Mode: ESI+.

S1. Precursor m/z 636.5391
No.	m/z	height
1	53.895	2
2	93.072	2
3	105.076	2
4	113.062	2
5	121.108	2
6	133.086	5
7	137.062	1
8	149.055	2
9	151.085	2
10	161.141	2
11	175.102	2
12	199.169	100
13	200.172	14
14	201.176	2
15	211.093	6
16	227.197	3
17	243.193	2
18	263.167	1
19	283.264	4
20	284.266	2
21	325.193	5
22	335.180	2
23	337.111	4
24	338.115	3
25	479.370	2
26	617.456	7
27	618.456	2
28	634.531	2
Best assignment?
Ion formula probably C35H74NO8+. It comes off at 636 s.
Peak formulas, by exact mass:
199.169 C12H23O2+
283.264 C18H35O2+

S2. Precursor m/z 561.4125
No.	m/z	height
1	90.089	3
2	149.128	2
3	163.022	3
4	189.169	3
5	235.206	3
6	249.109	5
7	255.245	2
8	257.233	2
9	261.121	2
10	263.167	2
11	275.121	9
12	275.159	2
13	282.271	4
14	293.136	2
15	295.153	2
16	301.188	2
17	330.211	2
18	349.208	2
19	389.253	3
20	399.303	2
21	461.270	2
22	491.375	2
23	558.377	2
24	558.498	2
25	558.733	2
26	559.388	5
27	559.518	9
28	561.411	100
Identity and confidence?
Ion formula probably C34H57O6+. This scan alone may not settle the call. It comes off at 637 s.

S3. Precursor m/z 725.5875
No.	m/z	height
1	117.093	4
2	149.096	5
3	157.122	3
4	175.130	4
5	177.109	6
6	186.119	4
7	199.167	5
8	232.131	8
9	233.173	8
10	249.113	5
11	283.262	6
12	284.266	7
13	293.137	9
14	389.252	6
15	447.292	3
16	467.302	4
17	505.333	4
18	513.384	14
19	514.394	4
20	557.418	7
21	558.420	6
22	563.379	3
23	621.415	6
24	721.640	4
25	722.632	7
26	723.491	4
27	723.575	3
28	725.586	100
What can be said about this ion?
Ion formula probably C41H82NaO8+. Another ion of the same compound would help confirm this. It comes off at 642 s.

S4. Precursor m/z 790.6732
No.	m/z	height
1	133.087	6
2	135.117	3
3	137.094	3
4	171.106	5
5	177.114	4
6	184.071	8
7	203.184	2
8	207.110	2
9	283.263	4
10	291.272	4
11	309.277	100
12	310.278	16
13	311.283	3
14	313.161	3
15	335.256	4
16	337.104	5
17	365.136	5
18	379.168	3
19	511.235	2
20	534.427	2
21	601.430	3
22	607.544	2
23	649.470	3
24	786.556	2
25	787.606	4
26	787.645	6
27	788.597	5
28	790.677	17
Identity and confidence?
Ion C45H92NO9+, likely [M+NH4]+ of C45H88O9; structure open. This scan alone may not settle the call. It comes off at 645 s.
Structure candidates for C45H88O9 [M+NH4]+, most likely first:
0.15 CCCCCCCCC=CCCCCCCCC(=O)OCCOCCOCCOCCOCCOCCOCCOCCCCCCCCCCCCC (in silico)
0.85 other
Peak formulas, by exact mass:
309.277 C20H37O2+
335.256 C21H35O3+
790.677 C45H92NO9+ precursor

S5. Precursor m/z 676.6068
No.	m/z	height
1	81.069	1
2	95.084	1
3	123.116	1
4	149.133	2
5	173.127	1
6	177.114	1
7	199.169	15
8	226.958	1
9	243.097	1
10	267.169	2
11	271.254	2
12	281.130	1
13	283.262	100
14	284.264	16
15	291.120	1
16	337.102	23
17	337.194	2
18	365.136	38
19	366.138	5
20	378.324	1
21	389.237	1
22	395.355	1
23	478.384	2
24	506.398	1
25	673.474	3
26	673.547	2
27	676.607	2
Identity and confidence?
Likely CCCCCCCCCCCCCCCC(=O)OCCOCCOCCOCCOCCOCCCCCCCCCCCCC or a close isomer (C39H78O7, [M+NH4]+). It comes off at 640 s.
Structure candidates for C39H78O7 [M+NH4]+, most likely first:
0.72 CCCCCCCCCCCCCCCC(=O)OCCOCCOCCOCCOCCOCCCCCCCCCCCCC
0.28 other
Peak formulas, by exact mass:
199.169 C12H23O2+
283.262 C18H35O2+
676.607 C39H82NO7+ precursor

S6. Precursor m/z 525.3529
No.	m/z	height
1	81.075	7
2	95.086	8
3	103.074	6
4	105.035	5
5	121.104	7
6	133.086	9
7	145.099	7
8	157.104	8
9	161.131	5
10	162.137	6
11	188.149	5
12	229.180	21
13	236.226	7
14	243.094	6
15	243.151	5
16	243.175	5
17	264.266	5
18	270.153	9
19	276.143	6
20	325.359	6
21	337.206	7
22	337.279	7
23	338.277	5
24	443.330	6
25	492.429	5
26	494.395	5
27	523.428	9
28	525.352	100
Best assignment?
Ion formula probably C31H50NaO5+. This scan alone may not settle the call. It comes off at 645 s.

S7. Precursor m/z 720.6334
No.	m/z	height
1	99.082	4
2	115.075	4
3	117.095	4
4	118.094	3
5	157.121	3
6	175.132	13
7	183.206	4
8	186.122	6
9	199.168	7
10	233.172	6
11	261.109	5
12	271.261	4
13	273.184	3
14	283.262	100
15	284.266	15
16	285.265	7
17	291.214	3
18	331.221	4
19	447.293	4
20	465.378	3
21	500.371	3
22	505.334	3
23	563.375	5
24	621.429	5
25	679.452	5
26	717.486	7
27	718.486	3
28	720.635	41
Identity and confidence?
Tentatively CCCCCCCCCCCCCCCC(=O)OCCOCCOCCOCCOCCOCCOCCCCCCCCCCCCC or a related isomer (C41H82O8, [M+NH4]+). This scan alone may not settle the call. It comes off at 635 s.
Structure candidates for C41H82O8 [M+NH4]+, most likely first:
0.53 CCCCCCCCCCCCCCCC(=O)OCCOCCOCCOCCOCCOCCOCCCCCCCCCCCCC
0.47 other
Peak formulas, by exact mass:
175.132 C9H19O3+
199.168 C12H23O2+
283.262 C18H35O2+
720.635 C41H86NO8+ precursor

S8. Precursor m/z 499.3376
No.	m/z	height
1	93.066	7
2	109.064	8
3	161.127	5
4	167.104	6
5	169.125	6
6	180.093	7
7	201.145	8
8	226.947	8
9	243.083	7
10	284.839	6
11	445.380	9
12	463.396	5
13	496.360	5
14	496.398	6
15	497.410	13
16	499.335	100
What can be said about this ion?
Ion formula probably C29H48NaO5+. Another ion of the same compound would help confirm this. It comes off at 642 s.

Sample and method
Species: Homo sapiens
Acquired on: maXis
Study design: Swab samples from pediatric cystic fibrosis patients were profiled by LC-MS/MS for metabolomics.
Clinical group: pediatric cystic fibrosis
Method: maXis LC-MS/MS
Data set: Pediatric CF samples
